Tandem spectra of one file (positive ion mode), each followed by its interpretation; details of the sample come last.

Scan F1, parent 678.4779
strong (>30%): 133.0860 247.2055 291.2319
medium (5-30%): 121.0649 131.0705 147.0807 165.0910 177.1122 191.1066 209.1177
Tentatively CCCCCCCCCc1ccc(OCCOCCOCCOCCOCCOCCOCCOCCOCCOCCO)cc1 or a related isomer (C35H64O11, [M+NH4]+). Class: Phenol ethers. (p = 0.53). RT 878 s.
Structure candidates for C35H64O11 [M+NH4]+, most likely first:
18% CCCCCCCCCc1ccc(OCCOCCOCCOCCOCCOCCOCCOCCOCCOCCO)cc1
6% CC(C)CC(C)CC(C)c1ccc(OCCOCCOCCOCCOCCOCCOCCOCCOCCOCCO)cc1
6% CCC(C)CCC(CC)c1ccc(OCCOCCOCCOCCOCCOCCOCCOCCOCCOCCO)cc1
4% CCCCCCC(C)(C)c1ccc(OCCOCCOCCOCCOCCOCCOCCOCCOCCOCCO)cc1
3% CC(C)CCCCCCc1ccc(OCCOCCOCCOCCOCCOCCOCCOCCOCCOCCO)cc1
63% something else
Peak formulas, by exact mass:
121.0649 C8H9O+
131.0705 C6H11O3+
133.0860 C6H13O3+
147.0807 C10H11O+
165.0910 C10H13O2+
177.1122 C8H17O4+
191.1066 C12H15O2+
209.1177 C12H17O3+
247.2055 C17H27O+
291.2319 C19H31O2+

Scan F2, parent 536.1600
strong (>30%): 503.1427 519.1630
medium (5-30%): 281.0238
Reads as siloxane background ion. This scan alone may not settle the call. (p = 0.91). RT 888 s.

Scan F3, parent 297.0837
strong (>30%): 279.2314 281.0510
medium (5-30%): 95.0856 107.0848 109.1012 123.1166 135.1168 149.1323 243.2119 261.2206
By mass alone: 107.0848 C8H11+, 95.0856 C7H11+. No formula scored well. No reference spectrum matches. RT 894 s.

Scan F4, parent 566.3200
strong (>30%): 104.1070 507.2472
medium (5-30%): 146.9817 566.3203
Probably LPC 20:4, C28H50NO7P, as [M+Na]+. (p = 0.89). RT 896 s.
Peak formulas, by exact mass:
104.1070 C5H14NO+
146.9817 C2H5NaO4P+
507.2472 C25H41NaO7P+ (C3H9N lost)
566.3203 precursor

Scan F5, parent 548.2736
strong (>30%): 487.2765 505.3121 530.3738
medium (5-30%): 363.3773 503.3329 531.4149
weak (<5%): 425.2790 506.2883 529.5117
Ion formula C27H44NNaO7P+; adduct and structure open. This scan alone may not settle the call. Much of the strong signal is not assigned to this ion. RT 905 s.

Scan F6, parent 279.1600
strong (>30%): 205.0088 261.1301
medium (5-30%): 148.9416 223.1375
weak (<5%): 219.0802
Ion formula C16H23O4+; adduct and structure open. This scan alone may not settle the call. Much of the strong signal is not assigned to this ion. RT 906 s.

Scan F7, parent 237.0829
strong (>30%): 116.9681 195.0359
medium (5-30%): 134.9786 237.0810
Likely calcium adduct ion: CaC8H21O3S+. (p = 0.93). RT 922 s.

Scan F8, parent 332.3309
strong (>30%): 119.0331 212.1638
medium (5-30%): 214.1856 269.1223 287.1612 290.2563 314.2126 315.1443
Ion formula C23H42N+; adduct and structure open. This scan alone may not settle the call. Much of the strong signal is not assigned to this ion. RT 946 s.

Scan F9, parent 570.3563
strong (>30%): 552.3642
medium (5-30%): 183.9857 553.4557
Ion formula C30H53NO7P+; adduct and structure open. This scan alone may not settle the call. Much of the strong signal is not assigned to this ion. RT 953 s.

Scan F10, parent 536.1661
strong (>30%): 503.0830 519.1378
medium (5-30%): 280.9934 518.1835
Reads as siloxane background ion. This scan alone may not settle the call. (p = 0.93). RT 954 s.

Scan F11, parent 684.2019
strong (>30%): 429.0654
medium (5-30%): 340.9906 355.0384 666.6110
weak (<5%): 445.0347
Reads as siloxane background ion. This scan alone may not settle the call. (p = 0.93). RT 967 s.

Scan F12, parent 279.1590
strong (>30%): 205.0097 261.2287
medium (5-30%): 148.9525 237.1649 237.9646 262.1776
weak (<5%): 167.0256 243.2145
Ion formula C16H23O4+; adduct and structure open. This scan alone may not settle the call. Much of the strong signal is not assigned to this ion. RT 971 s.

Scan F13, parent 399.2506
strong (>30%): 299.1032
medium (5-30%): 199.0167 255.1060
Ion formula C18H40O7P+; adduct and structure open. This scan alone may not settle the call. Much of the strong signal is not assigned to this ion. RT 972 s.

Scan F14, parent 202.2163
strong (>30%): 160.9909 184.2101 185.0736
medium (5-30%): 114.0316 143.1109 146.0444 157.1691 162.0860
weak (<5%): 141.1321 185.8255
Tentative composition C12H28NO+. Much of the strong signal is not assigned to this ion. RT 973 s.

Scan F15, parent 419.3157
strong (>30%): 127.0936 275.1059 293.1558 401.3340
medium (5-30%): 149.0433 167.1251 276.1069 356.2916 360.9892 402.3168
Tentative composition C26H43O4+. This scan alone may not settle the call. Much of the strong signal is not assigned to this ion. RT 975 s.

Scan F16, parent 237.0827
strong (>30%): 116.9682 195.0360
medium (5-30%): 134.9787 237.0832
Likely calcium adduct ion: CaC8H21O3S+. (p = 0.93). RT 981 s.

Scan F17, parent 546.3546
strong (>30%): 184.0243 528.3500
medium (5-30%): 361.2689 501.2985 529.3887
Ion formula C28H53NO7P+; adduct and structure open. This scan alone may not settle the call. RT 985 s.

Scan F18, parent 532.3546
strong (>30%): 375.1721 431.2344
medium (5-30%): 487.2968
Losses from the precursor: C2H7N to 487.2968. Formula candidates: C31H51NO4P+, score 0.35. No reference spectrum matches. RT 987 s.

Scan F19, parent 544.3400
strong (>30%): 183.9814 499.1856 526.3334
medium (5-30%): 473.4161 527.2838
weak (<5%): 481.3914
Ion formula C28H51NO7P+; adduct and structure open. This scan alone may not settle the call. Much of the strong signal is not assigned to this ion. RT 990 s.

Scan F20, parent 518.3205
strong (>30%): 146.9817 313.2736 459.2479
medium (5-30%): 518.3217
Likely formula C24H50NO7P ([M+Na]+, ion C24H50NNaO7P+). Class: Glycerophospholipids. (p = 1.00). RT 994 s.
Peak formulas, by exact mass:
146.9817 C2H5NaO4P+
313.2736 C19H37O3+
459.2479 C21H41NaO7P+ (C3H9N lost)
518.3217 precursor

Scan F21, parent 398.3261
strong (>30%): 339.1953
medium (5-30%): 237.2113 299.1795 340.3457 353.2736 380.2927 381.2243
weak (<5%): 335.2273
Ion formula C23H44NO4+; adduct and structure open. This scan alone may not settle the call. Much of the strong signal is not assigned to this ion. RT 1008 s.

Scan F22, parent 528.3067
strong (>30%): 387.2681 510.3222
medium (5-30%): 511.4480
Probably LPE 22:5, C27H46NO7P, as [M+H]+. This scan alone may not settle the call. (p = 0.78). RT 1010 s.

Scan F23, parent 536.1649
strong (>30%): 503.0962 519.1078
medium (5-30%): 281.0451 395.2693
Reads as siloxane background ion. This scan alone may not settle the call. (p = 0.93). RT 1016 s.

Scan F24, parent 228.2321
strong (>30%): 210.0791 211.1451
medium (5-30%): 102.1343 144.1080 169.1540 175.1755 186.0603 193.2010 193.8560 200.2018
Tentative composition C14H30NO+. Much of the strong signal is not assigned to this ion. RT 1019 s.

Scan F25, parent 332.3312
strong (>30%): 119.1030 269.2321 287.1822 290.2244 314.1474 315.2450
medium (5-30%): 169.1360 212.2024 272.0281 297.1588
Tentative composition C23H42N+. This scan alone may not settle the call. RT 1020 s.

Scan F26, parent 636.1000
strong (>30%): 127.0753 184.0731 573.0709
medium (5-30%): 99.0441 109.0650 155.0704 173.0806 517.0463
By mass alone: 155.0704 C8H11O3+, 127.0753 C7H11O2+, 109.0650 C7H9O+, 99.0441 C5H7O2+. No formula scored well. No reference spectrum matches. RT 1022 s.

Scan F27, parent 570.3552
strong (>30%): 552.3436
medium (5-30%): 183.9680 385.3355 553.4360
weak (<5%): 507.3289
Probably LPC 22:5, C30H52NO7P, as [M+H]+. This scan alone may not settle the call. (p = 0.82). RT 1034 s.
Peak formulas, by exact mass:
552.3436 C30H51NO6P+ (H2O lost)

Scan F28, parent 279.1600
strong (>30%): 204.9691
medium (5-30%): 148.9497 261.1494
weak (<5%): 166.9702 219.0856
Ion formula C16H23O4+; adduct and structure open. This scan alone may not settle the call. Much of the strong signal is not assigned to this ion. RT 1035 s.

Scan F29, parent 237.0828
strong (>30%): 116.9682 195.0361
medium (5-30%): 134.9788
Likely calcium adduct ion: CaC8H21O3S+. (p = 0.93). RT 1040 s.

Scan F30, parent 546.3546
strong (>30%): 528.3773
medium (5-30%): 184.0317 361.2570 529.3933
Ion formula C28H53NO7P+; adduct and structure open. This scan alone may not settle the call. Much of the strong signal is not assigned to this ion. RT 1045 s.

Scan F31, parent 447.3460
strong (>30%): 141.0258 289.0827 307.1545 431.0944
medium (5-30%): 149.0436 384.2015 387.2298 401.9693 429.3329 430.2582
Tentative composition C28H47O4+. Much of the strong signal is not assigned to this ion. RT 1050 s.

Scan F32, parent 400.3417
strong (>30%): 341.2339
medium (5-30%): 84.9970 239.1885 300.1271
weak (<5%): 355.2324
Ion formula C23H46NO4+; adduct and structure open. This scan alone may not settle the call. Much of the strong signal is not assigned to this ion. RT 1060 s.

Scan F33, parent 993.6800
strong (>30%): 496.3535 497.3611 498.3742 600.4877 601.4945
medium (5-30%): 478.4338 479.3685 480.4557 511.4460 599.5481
Tentative composition C48H101N2O14P2+. What was isolated is the M+2 isotope of that ion. (p = 0.77). RT 1067 s.

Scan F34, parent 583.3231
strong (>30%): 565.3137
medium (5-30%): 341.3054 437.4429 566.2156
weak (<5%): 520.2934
Tentative composition C32H48NaO8+. (p = 0.80). RT 1083 s.
Peak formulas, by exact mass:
341.3054 C21H41O3+
565.3137 C32H46NaO7+ (H2O lost)

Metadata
Species: Mus musculus
Instrument: LTQ Orbitrap Velos
Study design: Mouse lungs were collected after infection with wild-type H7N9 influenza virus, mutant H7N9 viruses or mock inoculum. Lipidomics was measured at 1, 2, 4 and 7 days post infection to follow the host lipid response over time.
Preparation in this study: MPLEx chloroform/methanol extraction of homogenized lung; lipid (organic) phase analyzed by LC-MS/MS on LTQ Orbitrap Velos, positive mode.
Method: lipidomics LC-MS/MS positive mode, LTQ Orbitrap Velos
Material: lung
Time: 4 days
Project: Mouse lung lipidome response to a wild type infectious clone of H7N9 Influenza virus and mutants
